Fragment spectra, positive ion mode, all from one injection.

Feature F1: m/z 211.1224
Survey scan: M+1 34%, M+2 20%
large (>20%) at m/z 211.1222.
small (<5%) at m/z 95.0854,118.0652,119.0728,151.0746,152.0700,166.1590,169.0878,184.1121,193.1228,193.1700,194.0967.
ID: Ion formula probably C14H15N2+. Retention 0.9 min. Energy setting: 25.

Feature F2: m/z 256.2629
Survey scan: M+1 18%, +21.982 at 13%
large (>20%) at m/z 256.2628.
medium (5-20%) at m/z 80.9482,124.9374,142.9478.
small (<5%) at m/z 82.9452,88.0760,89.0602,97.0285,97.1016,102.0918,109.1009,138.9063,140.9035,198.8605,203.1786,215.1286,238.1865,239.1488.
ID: Ion formula probably C16H34NO+. This spectrum alone may not be enough to confirm it. Retention 0.8 min. Energy setting: 25.

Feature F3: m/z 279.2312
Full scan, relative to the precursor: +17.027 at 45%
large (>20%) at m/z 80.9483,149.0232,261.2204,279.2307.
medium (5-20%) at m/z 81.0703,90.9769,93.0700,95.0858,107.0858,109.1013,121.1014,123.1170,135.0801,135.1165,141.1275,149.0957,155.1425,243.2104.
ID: The ion is C18H31O2+. Confidence 1.00. Retention 1.0 min. Energy setting: 25.
Fragment ions: 81.0703 C6H9+; 93.0700 C7H9+; 95.0858 C7H11+; 107.0858 C8H11+; 109.1013 C8H13+; 121.1014 C9H13+; 123.1170 C9H15+; 135.0801 C9H11O+; 135.1165 C10H15+; 141.1275 C9H17O+; 149.0957 C10H13O+; 155.1425 C10H19O+; 243.2104 C18H27+ (2 H2O lost); 279.2307 precursor

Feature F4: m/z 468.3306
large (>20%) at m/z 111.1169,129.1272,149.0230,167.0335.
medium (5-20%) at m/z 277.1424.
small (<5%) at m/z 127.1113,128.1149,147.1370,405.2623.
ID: Ion C26H46NO6+, likely [M+NH4]+ of C26H42O6; structure open. Confidence 0.86. Retention 1.2 min. Energy setting: 25.
Fragment ions: 111.1169 C8H15+; 127.1113 C8H15O+; 129.1272 C8H17O+; 149.0230 C8H5O3+; 167.0335 C8H7O4+
Candidates for C26H42O6 [M+NH4]+, with the chance of each: O=C(OCCCCCCCCO)c1ccc(C(=O)OCCCCCCCCCCO)cc1 (in silico): 15%; O=C(OCCCCCCCCO)c1ccccc1C(=O)OCCCCCCCCCCO (in silico): 3%; something else: 82%

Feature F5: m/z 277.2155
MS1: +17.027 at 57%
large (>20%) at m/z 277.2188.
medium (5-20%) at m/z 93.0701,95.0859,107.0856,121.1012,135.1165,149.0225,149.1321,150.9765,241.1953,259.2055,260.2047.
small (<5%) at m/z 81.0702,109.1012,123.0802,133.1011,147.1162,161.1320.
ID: Mass differences fit H2O to 259.2055, 2 H2O to 241.1953. Small ions: 149.1321 C11H17+, 135.1165 C10H15+, 133.1011 C10H13+, 123.0802 C8H11O+, 121.1012 C9H13+, 109.1012 C8H13+, 107.0856 C8H11+, 95.0859 C7H11+, 93.0701 C7H9+, 81.0702 C6H9+. Formula: undetermined. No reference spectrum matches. Retention 1.0 min. Energy setting: 25.

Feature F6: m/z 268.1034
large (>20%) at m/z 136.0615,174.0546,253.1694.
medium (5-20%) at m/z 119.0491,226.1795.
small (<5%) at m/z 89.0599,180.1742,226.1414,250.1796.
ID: Mass differences fit C5H8O4 to 136.0615. Small ions: 136.0615 C5H6N5+. Possible markers: 136.0615 (protonated adenine). Formula: undetermined. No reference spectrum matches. The spectrum may be mixed. Retention 0.9 min. Energy setting: 25.

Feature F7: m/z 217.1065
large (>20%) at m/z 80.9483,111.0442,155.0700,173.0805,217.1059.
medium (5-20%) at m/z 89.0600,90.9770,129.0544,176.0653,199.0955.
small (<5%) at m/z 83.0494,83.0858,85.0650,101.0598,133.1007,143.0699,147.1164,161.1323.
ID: Ion C10H17O5+, likely [M+H]+ of C10H16O5; structure open. Confidence 0.79. Retention 1.0 min. Energy setting: 25.
Fragment ions: 83.0494 C5H7O+; 83.0858 C6H11+; 85.0650 C5H9O+; 89.0600 C4H9O2+; 101.0598 C5H9O2+; 111.0442 C6H7O2+; 129.0544 C6H9O3+ (C4H8O2 lost); 143.0699 C7H11O3+ (C3H6O2 lost); 155.0700 C8H11O3+ (C2H6O2 lost); 173.0805 C8H13O4+ (C2H4O lost); 217.1059 precursor
Candidates, with the chance of each: Lactone G (AA-DEG), O=C1CCCCC(=O)OCCOCCO1 as [M+H]+: 29%; bis(2-hydroxyethyl) hexanedioate, O=C(CCCCC(=O)OCCO)OCCO as [M+H-H2O]+: 5%; something else: 66%

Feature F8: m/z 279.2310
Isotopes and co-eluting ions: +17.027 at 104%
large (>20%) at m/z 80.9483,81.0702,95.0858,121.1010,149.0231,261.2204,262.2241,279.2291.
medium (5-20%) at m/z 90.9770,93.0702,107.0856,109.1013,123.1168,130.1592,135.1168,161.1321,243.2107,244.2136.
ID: Mass differences fit H2O to 261.2204, 2 H2O to 243.2107. Small ions: 161.1321 C12H17+, 135.1168 C10H15+, 130.1592 C8H20N+, 123.1168 C9H15+, 121.1010 C9H13+, 109.1013 C8H13+, 107.0856 C8H11+, 95.0858 C7H11+, 93.0702 C7H9+, 81.0702 C6H9+. Formula: undetermined. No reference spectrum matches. Retention 1.2 min. Energy setting: 25.

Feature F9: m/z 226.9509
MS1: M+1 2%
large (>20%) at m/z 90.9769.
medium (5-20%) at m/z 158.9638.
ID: Likely salt cluster ion: C3HO4F3Na3+. Confidence 0.97. Retention 0.8 min. Energy setting: 25.

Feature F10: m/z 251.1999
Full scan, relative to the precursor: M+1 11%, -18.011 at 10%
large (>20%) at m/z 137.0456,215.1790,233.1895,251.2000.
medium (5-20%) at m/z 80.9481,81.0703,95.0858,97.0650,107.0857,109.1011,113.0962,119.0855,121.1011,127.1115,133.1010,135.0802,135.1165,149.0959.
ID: The ion is C16H27O2+. Confidence 1.00. Retention 0.8 min. Energy setting: 25.
Fragment ions: 81.0703 C6H9+; 95.0858 C7H11+; 97.0650 C6H9O+; 107.0857 C8H11+; 109.1011 C8H13+; 113.0962 C7H13O+; 119.0855 C9H11+; 121.1011 C9H13+; 127.1115 C8H15O+; 133.1010 C10H13+; 135.0802 C9H11O+; 135.1165 C10H15+; 149.0959 C10H13O+; 215.1790 C16H23+ (2 H2O lost); 233.1895 C16H25O+ (H2O lost); 251.2000 precursor

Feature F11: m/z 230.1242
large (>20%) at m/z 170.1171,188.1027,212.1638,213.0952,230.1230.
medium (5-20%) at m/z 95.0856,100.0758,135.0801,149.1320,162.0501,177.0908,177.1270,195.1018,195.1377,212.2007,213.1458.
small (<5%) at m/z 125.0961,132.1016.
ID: Small ions: 135.0801 C9H11O+. Formula: undetermined. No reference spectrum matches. Retention 0.9 min. Energy setting: 25.

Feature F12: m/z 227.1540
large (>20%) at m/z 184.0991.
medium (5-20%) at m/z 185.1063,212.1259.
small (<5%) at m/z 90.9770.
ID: Tentative formulas, best first: C15H19N2+ (46% of fragment height). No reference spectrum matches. Retention 1.1 min. Energy setting: 25.

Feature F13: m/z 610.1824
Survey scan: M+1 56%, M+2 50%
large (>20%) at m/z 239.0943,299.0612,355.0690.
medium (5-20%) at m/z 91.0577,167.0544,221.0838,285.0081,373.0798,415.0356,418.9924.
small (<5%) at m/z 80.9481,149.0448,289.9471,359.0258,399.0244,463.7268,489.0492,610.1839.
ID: Likely siloxane background ion. Confidence 0.95. Retention 0.8 min. Energy setting: 25.

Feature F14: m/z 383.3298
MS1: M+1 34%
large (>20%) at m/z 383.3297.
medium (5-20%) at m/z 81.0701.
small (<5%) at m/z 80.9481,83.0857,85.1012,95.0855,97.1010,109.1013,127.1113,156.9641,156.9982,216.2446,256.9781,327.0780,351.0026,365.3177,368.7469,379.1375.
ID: Ion formula probably C27H43O+. Confidence 0.55. Retention 0.8 min. Energy setting: 25.
Fragment ions: 81.0701 C6H9+; 83.0857 C6H11+; 85.1012 C6H13+; 95.0855 C7H11+; 97.1010 C7H13+; 109.1013 C8H13+; 127.1113 C8H15O+; 383.3297 precursor
Candidates for C27H42O [M+H]+, with the chance of each: 3,5-cholestadien-7-one, CC(C)CCCC(C)C1CCC2C3C(=O)C=C4C=CCCC4(C)C3CCC12C: 29%; CC(C)CCCC(C)C1CCC2C3CC=C4C(=O)C=CCC4(C)C3CCC12C: 5%; CC(C)CCCC(C)C1CCC2C3C(C=O)=C4C=CCCC4(C)C3CCC12C: 5%; something else: 61%

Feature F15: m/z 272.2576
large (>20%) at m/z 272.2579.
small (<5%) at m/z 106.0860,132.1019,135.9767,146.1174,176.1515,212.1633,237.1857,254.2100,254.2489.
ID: Ion formula probably C16H34NO2+. Retention 1.0 min. Energy setting: 25.

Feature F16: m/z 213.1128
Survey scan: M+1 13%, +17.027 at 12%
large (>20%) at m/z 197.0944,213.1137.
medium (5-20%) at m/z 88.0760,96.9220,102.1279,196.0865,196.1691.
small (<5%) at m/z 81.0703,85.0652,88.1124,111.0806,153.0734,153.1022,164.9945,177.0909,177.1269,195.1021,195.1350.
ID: Ion C12H13N4+, likely [M+H]+ of C12H12N4; structure open. Confidence 0.82. Retention 0.8 min. Energy setting: 25.
Fragment ions: 196.0865 C12H10N3+ (NH3 lost); 197.0944 C12H11N3+•; 213.1137 precursor
Candidates for C12H12N4 [M+H]+, with the chance of each: carbazole-3,6,9-triamine, Nc1ccc2c(c1)c1cc(N)ccc1n2N: 12%; carbazole-2,7,9-triamine, Nc1ccc2c3ccc(N)cc3n(N)c2c1: 10%; 5,10-dihydrophenazine-2,8-diamine, Nc1ccc2c(c1)Nc1cc(N)ccc1N2: 5%; biphenylene-2,3,6,7-tetramine, Nc1cc2c(cc1N)-c1cc(N)c(N)cc1-2: 5%; something else: 68%

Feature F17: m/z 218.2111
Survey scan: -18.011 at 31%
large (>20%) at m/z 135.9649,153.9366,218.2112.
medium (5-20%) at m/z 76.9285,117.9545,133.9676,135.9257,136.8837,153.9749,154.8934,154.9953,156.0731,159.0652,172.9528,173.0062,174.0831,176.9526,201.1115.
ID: Ion formula probably C12H28NO2+. Retention 0.8 min. Energy setting: 25.

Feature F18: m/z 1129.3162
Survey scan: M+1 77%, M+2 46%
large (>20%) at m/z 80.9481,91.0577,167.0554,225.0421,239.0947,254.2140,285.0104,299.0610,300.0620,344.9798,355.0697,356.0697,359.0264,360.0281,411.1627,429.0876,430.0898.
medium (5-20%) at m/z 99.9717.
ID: Likely siloxane background ion. Confidence 0.95. Retention 0.8 min. Energy setting: 25.

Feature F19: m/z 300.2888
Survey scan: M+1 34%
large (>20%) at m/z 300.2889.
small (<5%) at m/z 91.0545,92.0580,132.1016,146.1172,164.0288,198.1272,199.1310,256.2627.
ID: Ion formula probably C18H38NO2+. Retention 1.2 min. Energy setting: 25.

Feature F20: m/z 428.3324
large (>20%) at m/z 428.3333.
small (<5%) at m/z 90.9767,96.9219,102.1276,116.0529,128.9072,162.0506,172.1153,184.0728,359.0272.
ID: Ion formula probably C22H47NNaO5+. Another ion of the same compound would help confirm this. Retention 1.2 min. Energy setting: 25.

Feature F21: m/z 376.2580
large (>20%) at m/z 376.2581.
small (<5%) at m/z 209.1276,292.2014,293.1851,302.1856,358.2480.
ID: The ion is C21H34N3O3+. Confidence 0.93. Retention 1.1 min. Energy setting: 25.
Fragment ions: 292.2014 C16H26N3O2+ (C5H8O lost); 302.1856 C17H24N3O2+ (C4H10O lost); 358.2480 C21H32N3O2+ (H2O lost); 376.2581 precursor

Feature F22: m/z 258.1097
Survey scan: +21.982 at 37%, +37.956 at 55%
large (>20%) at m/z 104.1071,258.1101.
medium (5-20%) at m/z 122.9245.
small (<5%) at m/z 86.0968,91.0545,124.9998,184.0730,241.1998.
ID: Tentative formulas, best first: C8H21NO6P+ (68% of fragment height). Assuming C8H21NO6P+: fragments: 184.0730 C5H15NO4P+, 104.1071 C5H14NO+. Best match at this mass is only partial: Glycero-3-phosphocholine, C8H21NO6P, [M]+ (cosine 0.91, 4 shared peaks). Retention 0.9 min. Energy setting: 25.

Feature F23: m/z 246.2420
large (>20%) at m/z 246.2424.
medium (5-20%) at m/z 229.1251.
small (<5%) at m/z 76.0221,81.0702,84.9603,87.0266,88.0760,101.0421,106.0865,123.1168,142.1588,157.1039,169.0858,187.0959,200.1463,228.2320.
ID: The ion is C14H32NO2+. A better scan would help confirm this. Retention 1.2 min. Energy setting: 25.

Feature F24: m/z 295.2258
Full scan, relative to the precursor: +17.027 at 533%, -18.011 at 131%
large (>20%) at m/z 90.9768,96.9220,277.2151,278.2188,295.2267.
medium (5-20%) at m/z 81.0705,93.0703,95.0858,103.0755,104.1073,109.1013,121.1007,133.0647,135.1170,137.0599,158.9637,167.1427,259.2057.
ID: The ion is C18H31O3+. Retention 1.0 min. Energy setting: 25.

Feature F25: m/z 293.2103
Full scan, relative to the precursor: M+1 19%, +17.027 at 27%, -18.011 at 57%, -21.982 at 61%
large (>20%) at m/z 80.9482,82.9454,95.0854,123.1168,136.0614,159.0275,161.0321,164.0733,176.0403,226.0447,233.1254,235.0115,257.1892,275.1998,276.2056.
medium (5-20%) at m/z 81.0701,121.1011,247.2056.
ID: Mass differences fit H2O to 275.1998, 2 H2O to 257.1892, CH2O2 to 247.2056. Small ions: 123.1168 C9H15+, 121.1011 C9H13+, 95.0854 C7H11+, 81.0701 C6H9+. Formula: undetermined. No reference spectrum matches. Retention 0.8 min. Energy setting: 25.

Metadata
Organism: Homo sapiens
Mass spectrometer: ABI Sciex 6600 TripleTOF
Study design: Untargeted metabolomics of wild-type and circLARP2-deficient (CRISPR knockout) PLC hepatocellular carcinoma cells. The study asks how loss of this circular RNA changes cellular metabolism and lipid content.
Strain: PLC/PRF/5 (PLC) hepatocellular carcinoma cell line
Genotype: wild type
Material: Cultured cells
This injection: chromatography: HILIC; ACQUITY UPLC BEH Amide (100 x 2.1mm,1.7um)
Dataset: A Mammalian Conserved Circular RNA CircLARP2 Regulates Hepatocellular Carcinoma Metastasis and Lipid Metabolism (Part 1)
